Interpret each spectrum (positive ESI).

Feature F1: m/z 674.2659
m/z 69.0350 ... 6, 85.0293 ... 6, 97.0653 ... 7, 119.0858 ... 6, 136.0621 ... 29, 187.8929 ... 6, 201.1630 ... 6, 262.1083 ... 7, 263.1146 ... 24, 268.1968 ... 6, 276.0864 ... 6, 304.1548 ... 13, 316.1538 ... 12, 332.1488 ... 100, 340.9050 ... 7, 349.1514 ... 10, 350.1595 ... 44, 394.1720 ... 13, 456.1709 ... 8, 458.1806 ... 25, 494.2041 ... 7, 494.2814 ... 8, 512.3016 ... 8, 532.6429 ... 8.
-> Best ion formula, uncertain: C30H44NO16+. (p = 0.58). It comes off at 5.5 min.
Assigned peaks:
85.0293 = C4H5O2+
97.0653 = C6H9O+
119.0858 = C9H11+
201.1630 = C15H21+
262.1083 = C14H16NO4+
263.1146 = C14H17NO4+•
276.0864 = C14H14NO5+
304.1548 = C17H22NO4+
316.1538 = C18H22NO4+
332.1488 = C18H22NO5+
349.1514 = C15H25O9+
350.1595 = C18H24NO6+
394.1720 = C16H28NO10+
456.1709 = C17H30NO13+
458.1806 = C21H30O11+•
494.2041 = C24H32NO10+

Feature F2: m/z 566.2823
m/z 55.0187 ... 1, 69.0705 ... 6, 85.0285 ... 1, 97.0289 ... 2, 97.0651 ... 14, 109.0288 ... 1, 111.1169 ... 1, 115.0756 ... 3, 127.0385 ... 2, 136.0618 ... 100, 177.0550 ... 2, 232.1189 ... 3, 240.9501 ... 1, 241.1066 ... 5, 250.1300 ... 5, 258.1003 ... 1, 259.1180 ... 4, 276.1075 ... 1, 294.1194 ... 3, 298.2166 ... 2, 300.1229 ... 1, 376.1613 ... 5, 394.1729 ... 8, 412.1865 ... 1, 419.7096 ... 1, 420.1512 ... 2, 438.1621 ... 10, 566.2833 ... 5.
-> Fragments with one fitting formula: 97.0651 C6H9O+, 69.0705 C5H9+. It comes off at 5.5 min.

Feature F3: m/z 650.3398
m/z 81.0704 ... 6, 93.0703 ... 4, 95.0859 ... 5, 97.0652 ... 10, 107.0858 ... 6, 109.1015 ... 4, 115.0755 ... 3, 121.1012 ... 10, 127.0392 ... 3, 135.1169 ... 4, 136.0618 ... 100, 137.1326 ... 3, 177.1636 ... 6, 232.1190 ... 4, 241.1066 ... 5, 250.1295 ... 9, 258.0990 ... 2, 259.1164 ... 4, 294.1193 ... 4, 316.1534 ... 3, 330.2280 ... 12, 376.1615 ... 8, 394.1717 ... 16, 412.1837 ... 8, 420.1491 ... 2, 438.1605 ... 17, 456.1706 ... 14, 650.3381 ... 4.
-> Best ion formula, uncertain: C31H48N5O10+. (p = 0.78). It comes off at 5.6 min.
Assigned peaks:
81.0704 = C6H9+
93.0703 = C7H9+
95.0859 = C7H11+
97.0652 = C6H9O+
107.0858 = C8H11+
109.1015 = C8H13+
121.1012 = C9H13+
135.1169 = C10H15+
136.0618 = C5H6N5+
177.1636 = C13H21+
241.1066 = C12H17O5+
412.1837 = C17H26N5O7+
438.1605 = C18H24N5O8+
456.1706 = C18H26N5O9+
650.3381 = C31H48N5O10+ (precursor)

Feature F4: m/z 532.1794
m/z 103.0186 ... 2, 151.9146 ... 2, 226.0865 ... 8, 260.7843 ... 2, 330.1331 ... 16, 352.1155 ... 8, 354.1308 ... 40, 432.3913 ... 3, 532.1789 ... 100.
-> Best ion formula, uncertain: C24H31NNaO11+. Another ion of the same compound would help confirm this. (p = 0.87). It comes off at 5.6 min.
Assigned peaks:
226.0865 = C14H12NO2+
352.1155 = C18H19NNaO5+
354.1308 = C18H21NNaO5+
532.1789 = C24H31NNaO11+ (precursor)

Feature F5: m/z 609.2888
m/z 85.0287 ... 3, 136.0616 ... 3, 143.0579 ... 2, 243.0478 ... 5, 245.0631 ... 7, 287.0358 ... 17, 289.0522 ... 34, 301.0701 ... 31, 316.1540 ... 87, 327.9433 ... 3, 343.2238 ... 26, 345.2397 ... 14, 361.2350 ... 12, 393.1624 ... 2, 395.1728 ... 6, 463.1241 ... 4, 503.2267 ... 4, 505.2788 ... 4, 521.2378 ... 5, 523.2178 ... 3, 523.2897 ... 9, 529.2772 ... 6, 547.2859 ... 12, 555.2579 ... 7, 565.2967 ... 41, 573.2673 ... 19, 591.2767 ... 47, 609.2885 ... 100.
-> Ion C29H46NaO12+, likely [M+Na]+ of C29H46O12; structure open. (p = 0.94). It comes off at 5.6 min.
Assigned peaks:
243.0478 = C8H12NaO7+
245.0631 = C8H14NaO7+
289.0522 = C9H14NaO9+
343.2238 = C20H32NaO3+
345.2397 = C20H34NaO3+
361.2350 = C20H34NaO4+
529.2772 = C28H42NaO8+ (CH4O4 lost)
547.2859 = C28H44NaO9+ (CH2O3 lost)
565.2967 = C28H46NaO10+ (CO2 lost)
591.2767 = C29H44NaO11+ (H2O lost)
609.2885 = C29H46NaO12+ (precursor)

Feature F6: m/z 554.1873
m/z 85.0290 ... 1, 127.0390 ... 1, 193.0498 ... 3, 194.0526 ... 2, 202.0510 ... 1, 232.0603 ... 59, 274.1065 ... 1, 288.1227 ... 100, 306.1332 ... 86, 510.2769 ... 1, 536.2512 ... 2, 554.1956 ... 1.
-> Ion C25H32NO13+, likely [M+H]+ of C25H31NO13; structure open. (p = 0.86). It comes off at 5.6 min.
Assigned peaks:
232.0603 = C12H10NO4+
288.1227 = C16H18NO4+
306.1332 = C16H20NO5+

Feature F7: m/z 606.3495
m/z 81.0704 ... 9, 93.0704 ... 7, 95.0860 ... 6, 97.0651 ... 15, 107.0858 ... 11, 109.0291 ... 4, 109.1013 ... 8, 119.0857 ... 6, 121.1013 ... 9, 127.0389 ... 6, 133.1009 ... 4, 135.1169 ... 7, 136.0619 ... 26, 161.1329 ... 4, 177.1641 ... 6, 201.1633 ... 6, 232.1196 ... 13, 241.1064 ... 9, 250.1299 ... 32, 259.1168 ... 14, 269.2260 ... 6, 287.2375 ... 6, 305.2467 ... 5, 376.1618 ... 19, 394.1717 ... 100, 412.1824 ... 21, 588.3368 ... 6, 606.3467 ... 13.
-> Best ion formula, uncertain: C30H48N5O8+. (p = 0.56). It comes off at 5.6 min.
Assigned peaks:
81.0704 = C6H9+
93.0704 = C7H9+
95.0860 = C7H11+
97.0651 = C6H9O+
107.0858 = C8H11+
109.1013 = C8H13+
119.0857 = C9H11+
121.1013 = C9H13+
127.0389 = C6H7O3+
133.1009 = C10H13+
135.1169 = C10H15+
136.0619 = C5H6N5+
161.1329 = C12H17+
177.1641 = C13H21+
201.1633 = C15H21+
232.1196 = C11H14N5O+
241.1064 = C12H17O5+
269.2260 = C20H29+
287.2375 = C20H31O+
376.1618 = C17H22N5O5+
394.1717 = C17H24N5O6+
412.1824 = C17H26N5O7+
588.3368 = C30H46N5O7+ (H2O lost)
606.3467 = C30H48N5O8+ (precursor)

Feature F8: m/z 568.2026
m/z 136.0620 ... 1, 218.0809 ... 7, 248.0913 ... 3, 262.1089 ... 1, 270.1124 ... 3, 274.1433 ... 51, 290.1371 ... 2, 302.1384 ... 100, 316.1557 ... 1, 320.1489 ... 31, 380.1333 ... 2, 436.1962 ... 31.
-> Ion C26H34NO13+, likely [M+H]+ of C26H33NO13; structure open. (p = 0.81). It comes off at 5.6 min.
Assigned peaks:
218.0809 = C12H12NO3+
274.1433 = C16H20NO3+
302.1384 = C17H20NO4+
320.1489 = C17H22NO5+
436.1962 = C22H30NO8+

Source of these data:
Organism: Ptelea trifoliata
Instrument: Orbitrap Fusion
Setting: botanical garden, adult live plants
Material: leaf
Data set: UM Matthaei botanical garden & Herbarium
Keywords: Plant peptides
